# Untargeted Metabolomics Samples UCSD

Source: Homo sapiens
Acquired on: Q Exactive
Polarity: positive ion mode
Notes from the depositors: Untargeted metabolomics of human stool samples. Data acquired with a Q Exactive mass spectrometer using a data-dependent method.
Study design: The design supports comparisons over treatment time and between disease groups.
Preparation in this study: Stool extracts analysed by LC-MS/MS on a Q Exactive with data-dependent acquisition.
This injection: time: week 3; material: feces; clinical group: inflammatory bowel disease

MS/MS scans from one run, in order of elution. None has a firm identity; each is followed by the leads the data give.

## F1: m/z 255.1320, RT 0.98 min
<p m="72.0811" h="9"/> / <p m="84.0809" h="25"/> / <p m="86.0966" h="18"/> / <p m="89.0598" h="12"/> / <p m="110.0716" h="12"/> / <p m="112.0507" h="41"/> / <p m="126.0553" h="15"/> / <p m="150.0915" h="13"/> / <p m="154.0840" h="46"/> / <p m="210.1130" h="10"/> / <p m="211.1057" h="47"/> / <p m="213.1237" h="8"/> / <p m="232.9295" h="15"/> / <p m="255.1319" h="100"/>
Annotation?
Ion C10H20N2NaO4+, likely [M+Na]+ of C10H20N2O4; structure open. Likely class: Carboxylic acids and derivatives. This scan alone may not settle the call.
Peaks: 72.0811 C4H10N+; 84.0809 C5H10N+; 86.0966 C5H12N+; 89.0598 C4H9O2+; 126.0553 C6H8NO2+; 150.0915 C9H12NO+; 154.0840 C6H13NNaO2+; 211.1057 C8H16N2NaO3+ (loss of C2H4O); 213.1237 C10H17N2O3+ (loss of H3NaO); 255.1319 precursor

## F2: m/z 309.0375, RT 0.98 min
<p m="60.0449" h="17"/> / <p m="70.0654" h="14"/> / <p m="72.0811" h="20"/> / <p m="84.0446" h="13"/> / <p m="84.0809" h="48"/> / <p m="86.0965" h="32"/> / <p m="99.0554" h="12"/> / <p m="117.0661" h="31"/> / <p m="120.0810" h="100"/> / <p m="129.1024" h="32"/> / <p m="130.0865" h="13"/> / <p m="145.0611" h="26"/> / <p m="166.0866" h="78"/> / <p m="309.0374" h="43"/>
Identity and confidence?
Fragments with one fitting formula: 145.0611 C5H9N2O3+, 130.0865 C6H12NO2+, 117.0661 C4H9N2O2+, 99.0554 C4H7N2O+, 86.0965 C5H12N+, 84.0809 C5H10N+, 84.0446 C4H6NO+, 72.0811 C4H10N+, 70.0654 C4H8N+, 60.0449 C2H6NO+. Often a marker: 86.0965 (leucine or isoleucine immonium), 84.0809 (lysine or pipecolate immonium); isomers are possible.

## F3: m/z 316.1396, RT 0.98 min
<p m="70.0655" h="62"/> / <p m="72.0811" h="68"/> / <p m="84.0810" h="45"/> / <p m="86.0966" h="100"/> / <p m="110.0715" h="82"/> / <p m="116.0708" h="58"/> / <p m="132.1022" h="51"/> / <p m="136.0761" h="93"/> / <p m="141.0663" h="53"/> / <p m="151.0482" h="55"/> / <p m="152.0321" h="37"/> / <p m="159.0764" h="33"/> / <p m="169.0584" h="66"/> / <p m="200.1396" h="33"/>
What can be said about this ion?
Precursor loses C6H12O6 to 136.0761. Fragments with one fitting formula: 159.0764 C6H11N2O3+, 141.0663 C6H9N2O2+, 136.0761 C8H10NO+, 132.1022 C6H14NO2+, 116.0708 C5H10NO2+, 110.0715 C5H8N3+, 86.0966 C5H12N+, 84.0810 C5H10N+, 72.0811 C4H10N+, 70.0655 C4H8N+. Often a marker: 136.0761 (tyrosine immonium), 110.0715 (histidine immonium), 86.0966 (leucine or isoleucine immonium); isomers are possible.
